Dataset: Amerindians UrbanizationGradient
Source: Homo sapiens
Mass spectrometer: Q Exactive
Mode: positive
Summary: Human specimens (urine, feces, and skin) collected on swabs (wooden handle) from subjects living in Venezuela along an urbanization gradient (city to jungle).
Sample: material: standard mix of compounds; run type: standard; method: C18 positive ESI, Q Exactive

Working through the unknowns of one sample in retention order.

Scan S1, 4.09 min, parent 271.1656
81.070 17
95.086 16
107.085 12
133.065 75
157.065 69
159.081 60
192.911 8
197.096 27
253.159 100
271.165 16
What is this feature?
Tentative composition C16H24NaO2+. Another ion of the same compound would help confirm this.

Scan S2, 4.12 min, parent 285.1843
95.086 5 C7H11+
107.086 3
109.101 5 C8H13+
121.065 100 C8H9O+
133.101 11 C10H13+
135.081 4
147.117 24 C11H15+
151.112 22 C10H15O+
159.118 4
285.185 18 C19H25O2+ (precursor)
Identity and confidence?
[M+H]+ of C19H24O2, probably Androsta-1,4-Dien-3,17-Dione, CC12C=CC(=O)C=C1CCC1C2CCC2(C)C(=O)CCC12.
Candidates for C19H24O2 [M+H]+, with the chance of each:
  0.73 Androsta-1,4-Dien-3,17-Dione, CC12C=CC(=O)C=C1CCC1C2CCC2(C)C(=O)CCC12
  0.10 CC12CCC3C(CCC4=CC(=O)C=CC43C)C1CC(=O)C2
  0.17 not listed

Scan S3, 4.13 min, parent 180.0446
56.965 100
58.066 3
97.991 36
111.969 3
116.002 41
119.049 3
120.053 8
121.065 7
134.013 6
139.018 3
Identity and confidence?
Likely calcium adduct ion: CaC6H10N3O+.

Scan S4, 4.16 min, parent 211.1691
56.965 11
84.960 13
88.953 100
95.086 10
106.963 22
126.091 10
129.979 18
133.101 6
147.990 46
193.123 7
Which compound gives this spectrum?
Tentative composition C13H23O2+. Another ion of the same compound would help confirm this. Some main peaks are unassigned, so the spectrum may be mixed.

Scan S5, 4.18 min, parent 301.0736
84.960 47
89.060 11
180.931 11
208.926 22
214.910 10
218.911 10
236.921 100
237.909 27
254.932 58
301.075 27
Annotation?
Low-mass fragments fit 89.060 C4H9O2+.

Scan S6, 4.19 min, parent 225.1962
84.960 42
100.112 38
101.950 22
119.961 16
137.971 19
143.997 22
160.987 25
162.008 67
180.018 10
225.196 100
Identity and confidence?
The ion is C13H25N2O+. Some main peaks are unassigned, so the spectrum may be mixed.

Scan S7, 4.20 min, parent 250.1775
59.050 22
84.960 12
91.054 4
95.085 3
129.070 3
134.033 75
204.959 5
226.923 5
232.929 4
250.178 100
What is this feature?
The ion is C13H25NNaO2+. Another ion of the same compound would help confirm this.

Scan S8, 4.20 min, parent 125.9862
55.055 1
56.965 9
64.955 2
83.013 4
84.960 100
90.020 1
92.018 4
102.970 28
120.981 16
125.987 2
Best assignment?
Likely calcium adduct ion: CaC3H4NO2+.

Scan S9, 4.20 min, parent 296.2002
84.960 7
95.086 6 C7H11+
109.101 7 C8H13+
133.065 32 C9H9O+
159.081 100 C11H11O+
204.933 9
214.918 6
232.928 36
250.939 24
255.175 24 C18H23O+
Best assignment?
Tentative composition C20H26NO+.

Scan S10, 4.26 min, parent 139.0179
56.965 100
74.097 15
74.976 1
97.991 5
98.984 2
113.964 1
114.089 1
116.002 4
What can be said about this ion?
Likely calcium adduct ion: CaC4H7N2O+.

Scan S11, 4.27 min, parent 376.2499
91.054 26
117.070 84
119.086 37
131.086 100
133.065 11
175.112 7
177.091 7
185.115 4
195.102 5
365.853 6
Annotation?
Tentative formulas, best first: C19H38NO4S+ (score 0.15, explains 72%). Low-mass fragments fit 131.086 C10H11+, 119.086 C9H11+, 117.070 C9H9+, 91.054 C7H7+.

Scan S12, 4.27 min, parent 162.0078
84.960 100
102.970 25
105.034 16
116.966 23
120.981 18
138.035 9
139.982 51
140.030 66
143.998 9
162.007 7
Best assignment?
Reads as inorganic or metal-containing ion.

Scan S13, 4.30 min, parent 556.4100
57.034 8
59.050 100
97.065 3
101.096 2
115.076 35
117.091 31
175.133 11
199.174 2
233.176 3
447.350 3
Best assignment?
Tentative formulas, best first: C33H54N3O4+ (score 0.32, explains 93%). Low-mass fragments fit 117.091 C6H13O2+, 115.076 C6H11O2+, 59.050 C3H7O+, 57.034 C3H5O+.

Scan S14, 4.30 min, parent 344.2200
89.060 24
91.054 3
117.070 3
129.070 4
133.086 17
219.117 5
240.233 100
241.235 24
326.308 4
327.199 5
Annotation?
Low-mass fragments fit 133.086 C6H13O3+, 89.060 C4H9O2+.

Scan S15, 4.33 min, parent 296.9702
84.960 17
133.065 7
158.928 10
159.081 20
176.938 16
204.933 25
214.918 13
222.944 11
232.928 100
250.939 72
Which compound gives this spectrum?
Reads as inorganic or metal-containing ion.

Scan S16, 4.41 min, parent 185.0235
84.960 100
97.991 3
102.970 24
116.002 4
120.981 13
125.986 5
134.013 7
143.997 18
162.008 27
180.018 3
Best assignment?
Likely calcium adduct ion: CaC5H9N2O3+.

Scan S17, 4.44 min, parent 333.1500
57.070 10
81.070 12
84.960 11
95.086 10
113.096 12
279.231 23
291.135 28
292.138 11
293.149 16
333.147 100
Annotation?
Low-mass fragments fit 113.096 C7H13O+, 95.086 C7H11+, 81.070 C6H9+, 57.070 C4H9+.

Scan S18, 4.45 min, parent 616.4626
57.034 6 C3H5O+
59.050 100 C3H7O+
60.053 1
99.080 2
101.096 2
115.076 5 C6H11O2+
117.091 42 C6H13O2+
175.133 14 C9H19O3+
233.175 4 C12H25O4+
447.347 3
Best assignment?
[M+NH4]+ of C30H62O11, probably PPG (10), CC(O)COC(C)COC(C)COC(C)COC(C)COC(C)COC(C)COC(C)COC(C)COC(C)CO. Class: Organooxygen compounds.
Candidates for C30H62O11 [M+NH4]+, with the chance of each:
  0.81 PPG (10), CC(O)COC(C)COC(C)COC(C)COC(C)COC(C)COC(C)COC(C)COC(C)COC(C)CO
  0.06 CC(O)COC(C)COC(C)COC(C)COC(C)COCC(C)OCC(C)OCC(C)OCC(C)OCC(C)O
  0.13 not listed

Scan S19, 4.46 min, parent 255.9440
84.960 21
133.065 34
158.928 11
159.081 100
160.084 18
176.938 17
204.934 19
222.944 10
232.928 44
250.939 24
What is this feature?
Reads as inorganic or metal-containing ion.

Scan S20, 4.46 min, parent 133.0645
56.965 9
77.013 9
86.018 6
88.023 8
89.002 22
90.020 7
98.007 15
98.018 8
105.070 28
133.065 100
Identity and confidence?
The ion is C9H9O+.

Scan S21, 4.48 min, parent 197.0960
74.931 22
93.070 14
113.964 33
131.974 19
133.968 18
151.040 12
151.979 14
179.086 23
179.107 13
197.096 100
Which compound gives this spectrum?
Neutral losses: H2O to 179.086.

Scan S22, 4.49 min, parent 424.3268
57.034 100 C3H5O+
59.050 28 C3H7O+
81.070 5 C6H9+
97.065 2
99.081 21 C6H11O+
101.096 3
115.076 13 C6H11O2+
117.091 7 C6H13O2+
157.123 42 C9H17O2+
407.302 3
What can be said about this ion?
[M+NH4]+ of C21H42O7; best candidate, uncertain: C=CCOCC(C)OCC(C)OCC(C)OCC(C)OCC(C)OCC(C)O.
Candidates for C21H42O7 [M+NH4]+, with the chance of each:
  0.62 C=CCOCC(C)OCC(C)OCC(C)OCC(C)OCC(C)OCC(C)O
  0.03 C=CCOC(C)COC(C)COC(C)COC(C)COC(C)COC(C)CO (in silico)
  0.35 not listed

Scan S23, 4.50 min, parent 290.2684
56.050 4 C3H6N+
57.070 5 C4H9+
71.086 3 C5H11+
74.060 8 C3H8NO+
88.076 8 C4H10NO+
106.087 3 C4H12NO2+
122.081 5 C4H12NO3+
242.248 38 C15H32NO+
248.900 3
290.269 100 C16H36NO3+ (precursor)
What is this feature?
Ion C16H36NO3+, likely [M+H]+ of C16H35NO3; structure open. Class: Organonitrogen compounds.
Candidates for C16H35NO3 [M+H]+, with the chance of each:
  0.49 N,N-bis(2-hydroxyethyl)dodecan-1-amine oxide, CCCCCCCCCCCC[N+]([O-])(CCO)CCO
  0.51 not listed

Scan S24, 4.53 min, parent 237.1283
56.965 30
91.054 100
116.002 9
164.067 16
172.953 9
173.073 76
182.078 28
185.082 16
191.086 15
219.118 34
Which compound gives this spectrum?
Tentative composition C17H17O+. A better scan would help confirm this. Some main peaks are unassigned, so the spectrum may be mixed.

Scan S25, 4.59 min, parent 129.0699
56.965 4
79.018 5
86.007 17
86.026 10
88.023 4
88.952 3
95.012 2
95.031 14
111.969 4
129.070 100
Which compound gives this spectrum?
Tentative composition C10H9+.

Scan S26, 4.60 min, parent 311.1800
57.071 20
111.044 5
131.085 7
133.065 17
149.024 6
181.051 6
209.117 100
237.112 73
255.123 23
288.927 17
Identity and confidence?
Low-mass fragments fit 131.085 C10H11+, 111.044 C6H7O2+, 57.071 C4H9+.

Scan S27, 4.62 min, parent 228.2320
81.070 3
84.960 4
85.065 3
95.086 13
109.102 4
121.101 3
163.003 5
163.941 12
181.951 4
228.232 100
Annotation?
Tentative composition C14H30NO+.

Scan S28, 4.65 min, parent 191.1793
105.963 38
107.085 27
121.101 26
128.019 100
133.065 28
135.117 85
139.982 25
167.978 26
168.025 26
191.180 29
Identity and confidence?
Tentative composition C14H23+. Some main peaks are unassigned, so the spectrum may be mixed.

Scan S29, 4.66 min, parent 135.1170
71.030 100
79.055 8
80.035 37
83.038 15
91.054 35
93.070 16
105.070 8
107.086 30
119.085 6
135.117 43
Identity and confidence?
The ion is C10H15+.

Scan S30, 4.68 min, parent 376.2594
57.070 8 C4H9+ (piece *C(C)(C)C)
209.129 6 C11H17N2O2+
218.129 1 C12H16N3O+
275.175 3 C16H23N2O2+ (piece *c1cc(NC(=O)C(C)(C)C)cc(NC(=O)C(C)(C)C)c1)
283.249 1
292.202 7 C16H26N3O2+ (piece *Nc1cc(NC(=O)C(C)(C)C)cc(NC(=O)C(C)(C)C)c1)
293.184 6
302.186 15 C17H24N3O2+
358.248 1 C21H32N3O2+
376.260 100 C21H34N3O3+ (precursor)
What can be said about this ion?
[M+H]+ of C21H33N3O3, probably CC(C)(C)C(=O)Nc1cc(NC(=O)C(C)(C)C)cc(NC(=O)C(C)(C)C)c1.
Candidates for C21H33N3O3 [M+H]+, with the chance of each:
  0.75 CC(C)(C)C(=O)Nc1cc(NC(=O)C(C)(C)C)cc(NC(=O)C(C)(C)C)c1
  0.25 not listed
